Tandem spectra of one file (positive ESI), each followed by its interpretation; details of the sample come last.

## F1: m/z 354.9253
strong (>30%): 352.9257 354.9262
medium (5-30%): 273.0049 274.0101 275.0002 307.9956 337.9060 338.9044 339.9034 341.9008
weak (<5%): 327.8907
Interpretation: Reads as inorganic or metal-containing ion. Confidence 0.80. It comes off at 2.9 min.

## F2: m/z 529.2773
strong (>30%): 529.2761 [C28H42NaO8+ (precursor)]
medium (5-30%): 121.1001 [C9H13+] 143.0327 [C6H7O4+] 253.0672 [C10H14NaO6+] 379.1684 391.2239 392.2270 511.2653 [C28H40NaO7+ (loss of H2O)] 512.2760 [C28H41NaO7+•]
weak (<5%): 163.1469 240.0613 251.2011 [C16H27O2+] 365.2426 [C23H34NaO2+]
Interpretation: Tentative composition C28H42NaO8+. Confidence 0.56. It comes off at 6.9 min.

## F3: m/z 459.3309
strong (>30%): 159.0649 [C7H11O4+] 399.3103 [C23H43O5+ (loss of C2H4O2)]
medium (5-30%): 107.0850 [C8H11+] 109.0991 115.0764 160.0677 161.0693 247.2420 [C18H31+] 265.2529 [C18H33O+] 283.2643 [C18H35O2+] 339.2932 400.3159 457.3482
weak (<5%): 111.1170 [C8H15+] 117.0565 266.2639
Interpretation: Tentative composition C25H47O7+. Class: Fatty Acyls. Confidence 0.84. It comes off at 8.0 min.

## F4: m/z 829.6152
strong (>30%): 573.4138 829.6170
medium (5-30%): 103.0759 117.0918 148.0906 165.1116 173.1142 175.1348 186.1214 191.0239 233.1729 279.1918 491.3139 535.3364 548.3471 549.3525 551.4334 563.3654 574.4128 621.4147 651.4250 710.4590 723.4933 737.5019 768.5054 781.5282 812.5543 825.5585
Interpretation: By mass alone: 117.0918 C6H13O2+, 103.0759 C5H11O2+. No confident formula. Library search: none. It comes off at 11.2 min.

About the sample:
Organism: Cyanobacteria
Mass spectrometer: maXis
Study: Cyanobacteria Plate 32 33 34
Accession: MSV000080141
